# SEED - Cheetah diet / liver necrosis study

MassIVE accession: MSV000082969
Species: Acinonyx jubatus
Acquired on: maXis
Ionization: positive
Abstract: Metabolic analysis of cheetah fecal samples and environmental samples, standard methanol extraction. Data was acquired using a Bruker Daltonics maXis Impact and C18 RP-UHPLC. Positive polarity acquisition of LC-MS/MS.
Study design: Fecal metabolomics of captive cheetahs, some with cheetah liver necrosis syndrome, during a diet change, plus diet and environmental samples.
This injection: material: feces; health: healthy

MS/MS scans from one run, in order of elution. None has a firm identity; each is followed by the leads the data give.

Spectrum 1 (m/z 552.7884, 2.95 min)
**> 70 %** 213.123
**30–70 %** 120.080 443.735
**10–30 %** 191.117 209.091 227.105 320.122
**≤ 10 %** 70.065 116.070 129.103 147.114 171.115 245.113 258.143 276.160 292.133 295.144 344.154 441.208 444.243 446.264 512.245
Fragments with one fitting formula: 120.080 C8H10N+, 70.065 C4H8N+. Commonly read as 120.080 (phenylalanine immonium), though other structures fit. Formula: undetermined. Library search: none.

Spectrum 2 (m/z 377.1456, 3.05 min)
**> 70 %** 243.087
**30–70 %** 86.097 [C5H12N+] 377.147 [precursor]
**10–30 %** 102.055 [C4H8NO2+] 120.082 158.092 [C6H12N3O2+] 172.086 [C10H10N3+] 175.119 [C6H15N4O2+] 200.139 244.092
**≤ 10 %** 116.070 [C5H10NO2+] 136.076 [C8H10NO+] 141.101 181.062 [C8H9N2O3+] 198.068 200.082 [C11H10N3O+] 215.137 216.076 [C11H10N3O2+] 226.086 [C14H12NO2+] 243.136 271.177 359.136 [C17H19N4O5+ (H2O lost)]
Likely Riboflavin, Cc1cc2nc3c(=O)[nH]c(=O)nc-3n(CC(O)C(O)C(O)CO)c2cc1C (C17H20N4O6, [M+H]+). Likely class: Pteridines and derivatives.
Candidates for C17H20N4O6 [M+H]+, with the chance of each: Riboflavin, Cc1cc2nc3c(=O)[nH]c(=O)nc-3n(CC(O)C(O)C(O)CO)c2cc1C (0.77); Cc1cc2nc3[nH]c(=O)n(CC(O)C(O)C(O)CO)c(=O)c3nc2cc1C (0.06); Cc1cc2nc(-c3nnco3)c(=O)n(CC(O)C(O)C(O)CO)c2cc1C (0.04); none of these (0.13)

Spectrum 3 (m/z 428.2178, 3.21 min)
**> 70 %** 120.081 [C8H10N+]
**10–30 %** 121.085 136.076 [C8H10NO+] 219.149 [C13H19N2O+]
**≤ 10 %** 70.066 72.081 [C4H10N+] 84.082 86.096 [C5H12N+] 116.071 140.070 165.054 [C9H9O3+] 173.129 [C8H17N2O2+] 182.081 [C9H12NO3+] 186.092 197.131 201.122 215.138 217.138 220.153 247.143 [C14H19N2O2+] 329.152 426.237
Tentatively Val-Phe-Tyr, CC(C)C(N)C(=O)NC(Cc1ccccc1)C(=O)NC(Cc1ccc(O)cc1)C(=O)O or a related isomer (C23H29N3O5, [M+H]+). Likely class: Polypeptides.
Candidates for C23H29N3O5 [M+H]+, with the chance of each: Val-Phe-Tyr, CC(C)C(N)C(=O)NC(Cc1ccccc1)C(=O)NC(Cc1ccc(O)cc1)C(=O)O (0.61); Phe-Val-Tyr, CC(C)C(NC(=O)C(N)Cc1ccccc1)C(=O)NC(Cc1ccc(O)cc1)C(=O)O (0.09); none of these (0.30)

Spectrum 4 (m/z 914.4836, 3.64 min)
**> 70 %** 698.369
**30–70 %** 599.304 [C26H43N6O10+] 699.375
**10–30 %** 217.119 286.141 [C13H16N7O+] 302.099 [C11H16N3O7+] 387.186 415.178 [C12H27N6O10+] 486.222 528.263 [C18H38N7O11+] 571.307 581.291 [C25H45N2O13+] 585.289 586.295 600.306 670.377 680.362 914.480 [precursor]
**≤ 10 %** 416.186 510.252 569.327 572.309
Ion formula probably C40H68N9O15+.

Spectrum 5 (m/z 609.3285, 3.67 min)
**> 70 %** 217.119 [C9H17N2O4+]
**10–30 %** 70.066 [C4H8N+] 120.081 [C8H10N+] 218.123 243.088 [C12H11N4O2+] 605.269
**≤ 10 %** 86.097 [C5H12N+] 116.070 [C5H10NO2+] 129.102 [C6H13N2O+] 136.075 [C8H10NO+] 215.139 [C10H19N2O3+] 229.155 [C11H21N2O3+] 244.090 287.144 [C21H19O+] 303.162 330.170 [C19H24NO4+] 365.131 442.162 [C22H24N3O7+] 526.948 533.275 [C30H37N4O5+ (C3H8O2 lost)] 571.293 606.297
Ion C33H45N4O7+, likely [M+H]+ of C33H44N4O7; structure open. Likely class: Tetrapyrroles and derivatives. A better scan would help confirm this.

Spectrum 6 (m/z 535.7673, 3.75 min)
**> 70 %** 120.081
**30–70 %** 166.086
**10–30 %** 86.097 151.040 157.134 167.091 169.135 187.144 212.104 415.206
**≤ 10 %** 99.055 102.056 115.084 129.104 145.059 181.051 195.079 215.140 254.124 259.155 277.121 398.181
Fragments with one fitting formula: 166.086 C9H12NO2+, 157.134 C8H17N2O+, 120.081 C8H10N+, 99.055 C4H7N2O+. Commonly read as 120.081 (phenylalanine immonium), though other structures fit. Formula: undetermined. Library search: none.

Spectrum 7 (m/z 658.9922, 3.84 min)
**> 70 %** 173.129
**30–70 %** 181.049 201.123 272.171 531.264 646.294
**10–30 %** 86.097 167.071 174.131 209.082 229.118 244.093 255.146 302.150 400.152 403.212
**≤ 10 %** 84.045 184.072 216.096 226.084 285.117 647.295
Fragments with one fitting formula: 173.129 C8H17N2O2+, 167.071 C9H11O3+. Formula: undetermined. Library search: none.

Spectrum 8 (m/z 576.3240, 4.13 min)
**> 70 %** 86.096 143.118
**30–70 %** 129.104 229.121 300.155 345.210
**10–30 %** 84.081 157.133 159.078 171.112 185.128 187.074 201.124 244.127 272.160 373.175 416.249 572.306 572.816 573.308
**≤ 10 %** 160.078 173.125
Fragments with one fitting formula: 143.118 C7H15N2O+, 86.096 C5H12N+, 84.081 C5H10N+. Commonly read as 86.096 (leucine or isoleucine immonium), though other structures fit. Formula: undetermined. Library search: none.
